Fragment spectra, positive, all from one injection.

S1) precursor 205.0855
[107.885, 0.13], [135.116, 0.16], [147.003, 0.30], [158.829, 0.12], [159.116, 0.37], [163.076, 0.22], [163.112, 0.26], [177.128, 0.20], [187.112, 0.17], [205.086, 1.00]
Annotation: Best ion formula, uncertain: C12H13O3+. This scan alone may not settle the call. RT 1792 s.

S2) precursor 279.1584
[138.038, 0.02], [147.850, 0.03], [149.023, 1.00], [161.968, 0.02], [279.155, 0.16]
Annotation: Ion C16H23O4+, likely [M+H]+ of C16H22O4; structure open. Likely class: Benzene and substituted derivatives. RT 1803 s.
Ranked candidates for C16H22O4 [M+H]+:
- Dibutyl phthalate, CCCCOC(=O)c1ccccc1C(=O)OCCCC (28%)
- Octyl hydrogen phthalate, CCCCCCCCOC(=O)c1ccccc1C(=O)O (7%)
- Diisobutyl phthalate, CC(C)COC(=O)c1ccccc1C(=O)OCC(C)C (7%)
- not listed (58%)
Assigned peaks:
- 149.023 = C8H5O3+

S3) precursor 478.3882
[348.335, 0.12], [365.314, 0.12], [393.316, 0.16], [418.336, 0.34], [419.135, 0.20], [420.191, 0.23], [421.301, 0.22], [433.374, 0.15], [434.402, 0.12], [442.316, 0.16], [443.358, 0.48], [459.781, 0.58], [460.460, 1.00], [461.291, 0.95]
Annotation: Best ion formula, uncertain: C29H52NO4+. This scan alone may not settle the call. Some main peaks are unassigned, so the spectrum may be mixed. RT 1810 s.

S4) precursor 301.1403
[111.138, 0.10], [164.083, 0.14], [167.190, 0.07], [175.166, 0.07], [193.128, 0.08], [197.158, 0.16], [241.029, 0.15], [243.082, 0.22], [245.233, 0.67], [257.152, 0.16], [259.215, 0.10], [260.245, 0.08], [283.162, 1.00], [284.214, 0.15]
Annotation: The ion is C16H22NaO4+. Another ion of the same compound would help confirm this. Some main peaks are unassigned, so the spectrum may be mixed. RT 1816 s.

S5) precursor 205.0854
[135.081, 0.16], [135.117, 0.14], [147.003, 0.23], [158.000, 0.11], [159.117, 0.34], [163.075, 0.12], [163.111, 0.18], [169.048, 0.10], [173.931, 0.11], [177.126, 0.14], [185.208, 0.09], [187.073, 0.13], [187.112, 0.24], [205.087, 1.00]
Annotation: Best ion formula, uncertain: C12H13O3+. This scan alone may not settle the call. RT 1816 s.

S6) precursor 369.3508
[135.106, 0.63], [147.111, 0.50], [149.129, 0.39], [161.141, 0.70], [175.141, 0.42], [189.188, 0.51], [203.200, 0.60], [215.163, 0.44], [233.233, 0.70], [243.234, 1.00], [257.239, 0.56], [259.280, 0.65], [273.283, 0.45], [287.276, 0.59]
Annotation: The ion is C27H45+. This scan alone may not settle the call. Some main peaks are unassigned, so the spectrum may be mixed. RT 1825 s.

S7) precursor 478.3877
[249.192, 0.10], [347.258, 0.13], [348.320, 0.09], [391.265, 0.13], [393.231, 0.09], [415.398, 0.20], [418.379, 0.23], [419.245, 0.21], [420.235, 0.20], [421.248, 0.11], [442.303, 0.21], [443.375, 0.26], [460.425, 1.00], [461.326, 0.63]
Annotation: Best ion formula, uncertain: C29H52NO4+. This scan alone may not settle the call. Some main peaks are unassigned, so the spectrum may be mixed. RT 1832 s.

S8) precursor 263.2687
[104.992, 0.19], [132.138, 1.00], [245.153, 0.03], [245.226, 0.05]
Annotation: Best ion formula, uncertain: C14H35N2O2+. RT 1832 s.
Assigned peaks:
- 132.138 = C7H18NO+

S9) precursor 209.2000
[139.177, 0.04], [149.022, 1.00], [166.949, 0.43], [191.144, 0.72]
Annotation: Likely siloxane background ion. This scan alone may not settle the call. RT 1836 s.

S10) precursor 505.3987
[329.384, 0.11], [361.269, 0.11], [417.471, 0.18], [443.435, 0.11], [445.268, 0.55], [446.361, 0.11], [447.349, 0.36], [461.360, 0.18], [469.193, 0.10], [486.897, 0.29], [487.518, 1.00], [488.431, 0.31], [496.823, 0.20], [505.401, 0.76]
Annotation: Best ion formula, uncertain: C30H53N2O4+. This scan alone may not settle the call. Some main peaks are unassigned, so the spectrum may be mixed. RT 1838 s.

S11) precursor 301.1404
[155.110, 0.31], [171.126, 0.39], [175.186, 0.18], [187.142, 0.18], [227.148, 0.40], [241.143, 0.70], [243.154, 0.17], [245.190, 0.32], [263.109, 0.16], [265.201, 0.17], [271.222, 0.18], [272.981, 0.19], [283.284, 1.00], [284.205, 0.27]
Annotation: Best ion formula, uncertain: C16H22NaO4+. This scan alone may not settle the call. Some main peaks are unassigned, so the spectrum may be mixed. RT 1840 s.

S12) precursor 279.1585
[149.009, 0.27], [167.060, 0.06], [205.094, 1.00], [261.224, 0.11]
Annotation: The ion is C16H23O4+. This scan alone may not settle the call. Some main peaks are unassigned, so the spectrum may be mixed. RT 1840 s.

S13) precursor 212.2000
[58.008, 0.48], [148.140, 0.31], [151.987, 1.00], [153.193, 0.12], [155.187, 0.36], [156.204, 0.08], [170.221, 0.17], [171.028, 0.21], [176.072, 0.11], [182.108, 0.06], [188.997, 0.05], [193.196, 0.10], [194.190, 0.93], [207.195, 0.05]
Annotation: Best ion formula, uncertain: C13H26NO+. This scan alone may not settle the call. Some main peaks are unassigned, so the spectrum may be mixed. RT 1850 s.

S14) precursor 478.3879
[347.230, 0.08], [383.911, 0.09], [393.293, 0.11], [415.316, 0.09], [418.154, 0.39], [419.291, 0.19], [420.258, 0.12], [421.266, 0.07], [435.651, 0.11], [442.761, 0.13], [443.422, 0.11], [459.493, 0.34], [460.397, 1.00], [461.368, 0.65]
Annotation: Best ion formula, uncertain: C29H52NO4+. Some main peaks are unassigned, so the spectrum may be mixed. RT 1856 s.

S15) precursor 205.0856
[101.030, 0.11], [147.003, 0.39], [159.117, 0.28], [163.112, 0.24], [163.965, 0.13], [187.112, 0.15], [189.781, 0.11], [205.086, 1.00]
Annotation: Best ion formula, uncertain: C12H13O3+. This scan alone may not settle the call. RT 1864 s.

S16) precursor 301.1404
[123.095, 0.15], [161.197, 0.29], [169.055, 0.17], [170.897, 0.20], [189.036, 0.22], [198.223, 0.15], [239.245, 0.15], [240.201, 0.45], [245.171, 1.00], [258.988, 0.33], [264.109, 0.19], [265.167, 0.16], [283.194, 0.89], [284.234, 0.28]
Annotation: Best ion formula, uncertain: C16H22NaO4+. This scan alone may not settle the call. Some main peaks are unassigned, so the spectrum may be mixed. RT 1876 s.

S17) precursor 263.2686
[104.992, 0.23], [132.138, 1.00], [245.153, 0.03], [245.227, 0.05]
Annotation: Best ion formula, uncertain: C14H35N2O2+. RT 1891 s.
Assigned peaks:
- 132.138 = C7H18NO+

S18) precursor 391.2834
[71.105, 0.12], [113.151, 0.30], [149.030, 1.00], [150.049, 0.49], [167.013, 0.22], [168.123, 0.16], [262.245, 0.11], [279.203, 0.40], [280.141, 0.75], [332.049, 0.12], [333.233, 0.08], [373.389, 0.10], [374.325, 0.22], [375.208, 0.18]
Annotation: Best ion formula, uncertain: C24H39O4+. This scan alone may not settle the call. Some main peaks are unassigned, so the spectrum may be mixed. RT 1898 s.

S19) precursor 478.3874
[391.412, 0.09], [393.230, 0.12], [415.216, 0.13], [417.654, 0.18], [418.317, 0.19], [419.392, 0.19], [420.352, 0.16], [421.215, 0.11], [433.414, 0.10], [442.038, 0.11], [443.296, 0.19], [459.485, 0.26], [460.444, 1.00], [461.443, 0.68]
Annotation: Best ion formula, uncertain: C29H52NO4+. This scan alone may not settle the call. Some main peaks are unassigned, so the spectrum may be mixed. RT 1899 s.

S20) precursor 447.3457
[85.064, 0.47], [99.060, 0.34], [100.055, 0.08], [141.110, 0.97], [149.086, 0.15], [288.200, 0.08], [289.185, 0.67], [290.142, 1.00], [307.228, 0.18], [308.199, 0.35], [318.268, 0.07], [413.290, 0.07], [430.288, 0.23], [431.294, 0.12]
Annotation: Best ion formula, uncertain: C28H47O4+. Some main peaks are unassigned, so the spectrum may be mixed. RT 1904 s.

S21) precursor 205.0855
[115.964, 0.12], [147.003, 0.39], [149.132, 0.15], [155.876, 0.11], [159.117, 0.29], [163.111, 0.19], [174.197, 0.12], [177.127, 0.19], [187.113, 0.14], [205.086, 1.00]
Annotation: Likely siloxane background ion. This scan alone may not settle the call. RT 1913 s.

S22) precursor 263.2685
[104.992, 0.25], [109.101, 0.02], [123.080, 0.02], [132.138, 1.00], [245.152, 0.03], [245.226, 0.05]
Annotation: Best ion formula, uncertain: C14H35N2O2+. RT 1916 s.
Assigned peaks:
- 132.138 = C7H18NO+

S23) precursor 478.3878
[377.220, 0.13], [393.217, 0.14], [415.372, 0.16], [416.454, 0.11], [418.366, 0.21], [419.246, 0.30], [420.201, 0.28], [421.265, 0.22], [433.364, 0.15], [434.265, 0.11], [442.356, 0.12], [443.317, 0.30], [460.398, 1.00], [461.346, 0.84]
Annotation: The ion is C29H52NO4+. This scan alone may not settle the call. Some main peaks are unassigned, so the spectrum may be mixed. RT 1922 s.

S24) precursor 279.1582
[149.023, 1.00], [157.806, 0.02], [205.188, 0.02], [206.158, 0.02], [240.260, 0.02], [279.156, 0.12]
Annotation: Ion C16H23O4+, likely [M+H]+ of C16H22O4; structure open. RT 1925 s.
Ranked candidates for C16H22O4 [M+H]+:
- Dibutyl phthalate, CCCCOC(=O)c1ccccc1C(=O)OCCCC (27%)
- Diisobutyl phthalate, CC(C)COC(=O)c1ccccc1C(=O)OCC(C)C (8%)
- Octyl hydrogen phthalate, CCCCCCCCOC(=O)c1ccccc1C(=O)O (6%)
- not listed (59%)
Assigned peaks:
- 149.023 = C8H5O3+
- 279.156 = precursor

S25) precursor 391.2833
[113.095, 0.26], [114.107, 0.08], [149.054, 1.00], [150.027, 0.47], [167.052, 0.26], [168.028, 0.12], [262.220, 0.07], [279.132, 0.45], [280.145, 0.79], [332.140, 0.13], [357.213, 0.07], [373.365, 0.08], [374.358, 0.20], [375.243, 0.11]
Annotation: Best ion formula, uncertain: C24H39O4+. Some main peaks are unassigned, so the spectrum may be mixed. RT 1933 s.

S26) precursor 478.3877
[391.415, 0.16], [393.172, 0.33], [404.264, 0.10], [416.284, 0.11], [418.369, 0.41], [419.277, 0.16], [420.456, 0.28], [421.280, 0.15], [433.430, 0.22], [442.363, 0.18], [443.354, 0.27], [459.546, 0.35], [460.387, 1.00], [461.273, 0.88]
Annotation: Best ion formula, uncertain: C29H52NO4+. Some main peaks are unassigned, so the spectrum may be mixed. RT 1946 s.

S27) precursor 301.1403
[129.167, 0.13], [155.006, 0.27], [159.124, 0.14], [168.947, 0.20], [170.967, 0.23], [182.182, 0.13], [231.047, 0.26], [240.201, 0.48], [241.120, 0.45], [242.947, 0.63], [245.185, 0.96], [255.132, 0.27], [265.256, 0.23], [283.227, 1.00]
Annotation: The ion is C16H22NaO4+. This scan alone may not settle the call. Some main peaks are unassigned, so the spectrum may be mixed. RT 1948 s.

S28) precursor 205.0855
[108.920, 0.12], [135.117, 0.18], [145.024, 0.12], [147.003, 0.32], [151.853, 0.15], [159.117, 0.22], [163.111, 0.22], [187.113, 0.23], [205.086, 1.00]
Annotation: The ion is C12H13O3+. This scan alone may not settle the call. RT 1948 s.

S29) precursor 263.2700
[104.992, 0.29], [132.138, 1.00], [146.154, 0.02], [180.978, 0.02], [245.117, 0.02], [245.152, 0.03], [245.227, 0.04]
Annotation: Best ion formula, uncertain: C14H35N2O2+. RT 1951 s.
Assigned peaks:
- 132.138 = C7H18NO+

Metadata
Organism: Homo sapiens
Mass spectrometer: LTQ Orbitrap Velos
Preparation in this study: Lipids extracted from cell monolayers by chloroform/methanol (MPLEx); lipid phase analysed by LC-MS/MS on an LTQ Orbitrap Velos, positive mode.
Treatment: Ebola virus infection
Material: hepatocarcinoma cell line cells
Time: 0 h
Extract: chloroform/methanol lipid phase (MPLEx)
Method: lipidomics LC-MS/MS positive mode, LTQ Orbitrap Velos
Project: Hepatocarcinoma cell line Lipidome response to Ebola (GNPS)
